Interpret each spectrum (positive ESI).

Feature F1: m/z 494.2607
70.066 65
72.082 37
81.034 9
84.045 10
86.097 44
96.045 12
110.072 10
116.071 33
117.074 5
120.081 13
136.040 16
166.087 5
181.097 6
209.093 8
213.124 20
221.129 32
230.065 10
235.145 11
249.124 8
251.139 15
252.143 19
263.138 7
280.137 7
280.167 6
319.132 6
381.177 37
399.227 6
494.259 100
Fragments with one fitting formula: 166.087 C9H12NO2+, 120.081 C8H10N+, 116.071 C5H10NO2+, 110.072 C5H8N3+, 96.045 C5H6NO+, 86.097 C5H12N+, 84.045 C4H6NO+, 81.034 C5H5O+, 70.066 C4H8N+. No formula scored well. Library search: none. It comes off at 497 s.

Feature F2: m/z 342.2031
70.066 63 C4H8N+
71.069 14
72.082 90 C4H10N+
73.085 11
81.034 11 C5H5O+
86.097 53 C5H12N+
96.045 49 C5H6NO+
98.061 20 C5H8NO+
103.055 13 C8H7+
105.070 58 C8H9+
116.071 100 C5H10NO2+
118.087 41 C5H12NO2+
119.090 11
131.050 16 C9H7O+
181.050 29 C9H9O4+
183.150 22 C10H19N2O+
184.153 31
185.165 27 C10H21N2O+
197.129 15 C10H17N2O2+
198.132 21
202.123 40 C13H16NO+
206.118 11 C12H16NO2+
220.134 25 C13H18NO2+
248.128 22 C14H18NO3+
257.112 17
271.129 12
297.160 21
325.155 34
Best ion formula, uncertain: C16H28N3O5+. This ion alone may not settle the call. Confidence 0.51. It comes off at 497 s.

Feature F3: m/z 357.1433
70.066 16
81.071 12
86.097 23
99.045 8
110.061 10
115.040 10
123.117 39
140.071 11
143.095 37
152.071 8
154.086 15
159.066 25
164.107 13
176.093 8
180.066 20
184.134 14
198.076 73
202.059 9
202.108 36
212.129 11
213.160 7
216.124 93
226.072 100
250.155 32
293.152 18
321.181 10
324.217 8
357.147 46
Fragments with one fitting formula: 164.107 C10H14NO+, 159.066 C7H11O4+, 154.086 C8H12NO2+, 152.071 C8H10NO2+, 140.071 C7H10NO2+, 123.117 C9H15+, 115.040 C5H7O3+, 110.061 C6H8NO+, 99.045 C5H7O2+, 86.097 C5H12N+, 81.071 C6H9+, 70.066 C4H8N+. No formula scored well. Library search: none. It comes off at 496 s.

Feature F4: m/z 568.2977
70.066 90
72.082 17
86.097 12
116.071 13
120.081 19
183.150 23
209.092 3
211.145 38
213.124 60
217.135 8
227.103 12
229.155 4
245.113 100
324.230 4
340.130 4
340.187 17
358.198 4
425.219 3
Fragments with one fitting formula: 120.081 C8H10N+, 116.071 C5H10NO2+, 86.097 C5H12N+, 72.082 C4H10N+, 70.066 C4H8N+. No formula scored well. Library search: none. It comes off at 498 s.

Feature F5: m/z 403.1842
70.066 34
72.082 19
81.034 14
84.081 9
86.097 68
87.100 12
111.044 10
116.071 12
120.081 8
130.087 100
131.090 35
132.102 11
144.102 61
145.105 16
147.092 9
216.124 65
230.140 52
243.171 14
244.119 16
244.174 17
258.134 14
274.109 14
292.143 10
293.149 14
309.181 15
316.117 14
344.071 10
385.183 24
Fragments with one fitting formula: 147.092 C9H11N2+, 144.102 C7H14NO2+, 132.102 C6H14NO2+, 130.087 C6H12NO2+, 120.081 C8H10N+, 116.071 C5H10NO2+, 111.044 C6H7O2+, 86.097 C5H12N+, 84.081 C5H10N+, 81.034 C5H5O+, 72.082 C4H10N+, 70.066 C4H8N+. No formula scored well. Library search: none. It comes off at 496 s.

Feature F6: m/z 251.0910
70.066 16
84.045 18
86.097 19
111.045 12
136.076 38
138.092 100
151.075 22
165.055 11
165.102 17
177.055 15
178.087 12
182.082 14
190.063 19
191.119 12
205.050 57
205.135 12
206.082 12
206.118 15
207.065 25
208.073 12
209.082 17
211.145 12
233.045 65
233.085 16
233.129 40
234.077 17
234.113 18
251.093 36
Mass differences fit C2H2O to 209.082, C2H6O to 205.050. Fragments with one fitting formula: 111.045 C6H7O2+, 86.097 C5H12N+, 84.045 C4H6NO+, 70.066 C4H8N+. No formula scored well. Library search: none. It comes off at 497 s.

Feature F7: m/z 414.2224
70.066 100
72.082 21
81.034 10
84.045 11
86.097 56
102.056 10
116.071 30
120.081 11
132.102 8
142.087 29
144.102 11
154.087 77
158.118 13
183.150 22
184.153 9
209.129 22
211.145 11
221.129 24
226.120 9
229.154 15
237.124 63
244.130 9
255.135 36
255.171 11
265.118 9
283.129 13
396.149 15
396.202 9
Mass differences fit C8H13NO5 to 211.145. Fragments with one fitting formula: 158.118 C8H16NO2+, 154.087 C8H12NO2+, 144.102 C7H14NO2+, 142.087 C7H12NO2+, 132.102 C6H14NO2+, 120.081 C8H10N+, 116.071 C5H10NO2+, 102.056 C4H8NO2+, 86.097 C5H12N+, 84.045 C4H6NO+, 81.034 C5H5O+, 72.082 C4H10N+, 70.066 C4H8N+. Candidate ion formulas, none certain: C19H32N3O7+ (89% of fragment height). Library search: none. It comes off at 498 s.

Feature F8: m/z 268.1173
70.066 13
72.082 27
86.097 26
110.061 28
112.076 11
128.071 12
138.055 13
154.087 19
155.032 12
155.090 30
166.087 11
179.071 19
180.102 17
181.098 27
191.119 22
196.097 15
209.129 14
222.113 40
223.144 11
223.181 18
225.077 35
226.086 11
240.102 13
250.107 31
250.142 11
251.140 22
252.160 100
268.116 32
Ion C13H18NO5+, likely [M+H]+ of C13H17NO5; structure open. It comes off at 496 s.

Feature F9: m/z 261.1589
70.066 42 C4H8N+
81.034 8 C5H5O+
86.097 53 C5H12N+
107.050 11 C7H7O+
109.029 8 C6H5O2+
113.072 9 C5H9N2O+
120.081 29 C8H10N+
121.065 9 C8H9O+
129.055 6
131.049 8 C9H7O+
136.076 35 C8H10NO+
148.076 9 C9H10NO+
151.040 6
162.092 7 C10H12NO+
174.092 7 C11H12NO+
187.123 7 C12H15N2+
188.071 7 C11H10NO2+
202.087 18 C12H12NO2+
215.119 23 C13H15N2O+
216.066 6
216.102 25 C13H14NO2+
220.056 11
220.097 7
233.129 9 C13H17N2O2+
238.066 28
243.114 6
244.097 19
261.160 100 precursor
Best ion formula, uncertain: C15H21N2O2+. Confidence 0.67. It comes off at 497 s.

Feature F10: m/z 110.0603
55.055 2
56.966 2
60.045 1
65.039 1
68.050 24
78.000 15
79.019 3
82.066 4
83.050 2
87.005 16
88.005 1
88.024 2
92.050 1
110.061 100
Best ion formula, uncertain: C6H8NO+. It comes off at 497 s.

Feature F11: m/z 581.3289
70.066 82 C4H8N+
86.097 40 C5H12N+
115.087 4 C5H11N2O+
116.071 6 C5H10NO2+
120.081 38 C8H10N+
147.077 26 C5H11N2O3+
181.098 6 C9H13N2O2+
199.181 3
209.093 7 C10H13N2O3+
217.134 8 C13H17N2O+
226.119 88 C10H16N3O3+
227.103 10 C10H15N2O4+
240.099 5 C10H14N3O4+
244.130 100 C10H18N3O4+
245.128 4
369.141 4
373.187 5 C18H29O8+
563.301 3
Best ion formula, uncertain: C27H45N6O8+. This spectrum alone may not be enough to confirm it. Confidence 0.62. It comes off at 498 s.

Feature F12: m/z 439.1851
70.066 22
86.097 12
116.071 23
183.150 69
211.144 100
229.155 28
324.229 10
Fragments with one fitting formula: 116.071 C5H10NO2+, 86.097 C5H12N+, 70.066 C4H8N+. Candidate ion formulas, none certain: C24H27N2O6+ (92% of fragment height). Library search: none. It comes off at 497 s.

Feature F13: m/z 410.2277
70.066 24 C4H8N+
72.081 10 C4H10N+
81.034 10 C5H5O+
86.097 24 C5H12N+
96.045 18 C5H6NO+
110.072 8 C5H8N3+
116.071 7 C5H10NO2+
132.102 8 C6H14NO2+
136.040 46 C7H6NO2+
154.087 7 C8H12NO2+
156.078 6 C6H10N3O2+
156.102 11 C8H14NO2+
166.049 5
166.087 8 C9H12NO2+
179.071 5 C10H11O3+
193.087 7 C11H13O3+
194.090 6
196.097 5 C10H14NO3+
214.108 15 C10H16NO4+
251.140 100 C13H19N2O3+
251.172 5
261.059 5
279.134 8 C14H19N2O4+
297.146 21 C14H21N2O5+
320.150 6 C17H22NO5+
382.157 17
392.148 8
410.228 81 precursor
Ion C20H32N3O6+, likely [M+H]+ of C20H31N3O6; structure open. Confidence 0.84. It comes off at 497 s.

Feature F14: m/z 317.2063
70.066 16 C4H8N+
81.034 17 C5H5O+
86.097 100 C5H12N+
112.113 8 C7H14N+
120.081 9 C8H10N+
130.087 6 C6H12NO2+
158.118 33 C8H16NO2+
179.071 7
186.092 8 C12H12NO+
188.072 6
197.081 10
202.087 7
204.123 26 C9H18NO4+
214.087 7
230.056 5
230.082 6
232.098 12
256.097 11
258.076 8
265.108 6
271.109 11
271.202 19 C14H27N2O3+
272.092 10
274.107 16
283.118 11
299.107 7
300.087 14
300.125 6
Best ion formula, uncertain: C15H29N2O5+. Confidence 0.56. It comes off at 497 s.

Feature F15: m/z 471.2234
70.066 97 C4H8N+
72.081 35 C4H10N+
84.045 5 C4H6NO+
86.097 100 C5H12N+
102.055 6 C4H8NO2+
116.071 53 C5H10NO2+
120.081 9 C8H10N+
132.102 4 C6H14NO2+
142.086 4 C7H12NO2+
181.098 5 C9H13N2O2+
183.150 9 C10H19N2O+
199.109 8 C9H15N2O3+
199.180 6
209.092 7
211.145 4 C11H19N2O2+
213.124 38 C10H17N2O3+
215.139 49 C10H19N2O3+
217.134 4 C13H17N2O+
227.102 24
229.155 21 C11H21N2O3+
243.134 100 C11H19N2O4+
245.112 15
263.140 10 C14H19N2O3+
313.133 9
385.152 4
386.161 5 C21H24NO6+
411.156 5 C22H23N2O6+
453.165 5
Best ion formula, uncertain: C24H31N4O6+. Confidence 0.62. It comes off at 497 s.
Chance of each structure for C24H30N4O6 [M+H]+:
O=C1CCC(C(=O)NC(Cc2ccccc2)C(=O)N2CCCC2C(=O)N2CCCC2C(=O)O)N1 (in silico) 13%
something else 87%

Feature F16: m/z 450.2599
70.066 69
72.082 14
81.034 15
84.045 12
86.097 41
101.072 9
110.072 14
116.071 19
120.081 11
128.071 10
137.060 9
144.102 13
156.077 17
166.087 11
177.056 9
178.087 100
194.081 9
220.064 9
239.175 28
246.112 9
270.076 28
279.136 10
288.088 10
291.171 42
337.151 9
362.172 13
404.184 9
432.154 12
Fragments with one fitting formula: 166.087 C9H12NO2+, 156.077 C6H10N3O2+, 144.102 C7H14NO2+, 128.071 C6H10NO2+, 120.081 C8H10N+, 116.071 C5H10NO2+, 110.072 C5H8N3+, 101.072 C4H9N2O+, 86.097 C5H12N+, 84.045 C4H6NO+, 81.034 C5H5O+, 72.082 C4H10N+, 70.066 C4H8N+. Candidate ion formulas, none certain: C23H36N3O6+ (81% of fragment height). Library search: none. It comes off at 497 s.

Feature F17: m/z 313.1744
70.066 4
86.097 6 C5H12N+
120.081 100 C8H10N+
121.085 3
151.039 6 C8H7O3+
152.107 8 C9H14NO+
166.087 9 C9H12NO2+
226.111 5
295.108 7
Best ion formula, uncertain: C15H25N2O5+. This ion alone may not settle the call. Confidence 0.73. It comes off at 497 s.

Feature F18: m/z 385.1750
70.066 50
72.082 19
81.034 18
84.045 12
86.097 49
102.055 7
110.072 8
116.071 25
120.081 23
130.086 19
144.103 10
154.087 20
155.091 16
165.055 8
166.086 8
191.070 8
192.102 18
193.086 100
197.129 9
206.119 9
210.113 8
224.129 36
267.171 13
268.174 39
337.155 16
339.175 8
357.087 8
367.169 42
Fragments with one fitting formula: 154.087 C8H12NO2+, 144.103 C7H14NO2+, 130.086 C6H12NO2+, 120.081 C8H10N+, 116.071 C5H10NO2+, 110.072 C5H8N3+, 102.055 C4H8NO2+, 86.097 C5H12N+, 84.045 C4H6NO+, 81.034 C5H5O+. No formula scored well. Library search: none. It comes off at 498 s.

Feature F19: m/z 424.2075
70.066 23 C4H8N+
72.082 9 C4H10N+
76.040 4 C2H6NO2+
81.034 7 C5H5O+
84.045 5 C4H6NO+
86.097 20 C5H12N+
110.072 6 C5H8N3+
116.071 9 C5H10NO2+
120.081 7 C8H10N+
144.102 100 C7H14NO2+
154.086 4 C8H12NO2+
166.087 9 C9H12NO2+
176.071 14 C10H10NO2+
192.103 6 C11H14NO2+
194.118 11 C11H16NO2+
213.124 4 C10H17N2O3+
231.135 9 C10H19N2O4+
233.108 11 C16H13N2+
253.120 6 C12H17N2O4+
265.155 5 C14H21N2O3+
267.169 4
277.098 8 C17H13N2O2+
295.109 7 C17H15N2O3+
311.162 5 C15H23N2O5+
336.192 7
353.168 5
364.223 5
388.251 7
Ion C20H30N3O7+, likely [M+H]+ of C20H29N3O7; structure open. Confidence 0.82. It comes off at 497 s.

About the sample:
Source given for the study: cereal vinegar sediment (food)
MS platform: Q Exactive HF-X
Run details: method: positive mode, HSS T3, Q Exactive HF-X; material: cereal vinegar sediment; extract: 80% methanol
Study: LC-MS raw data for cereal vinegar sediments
Tags: cereal vinegar sediment, LC-MS
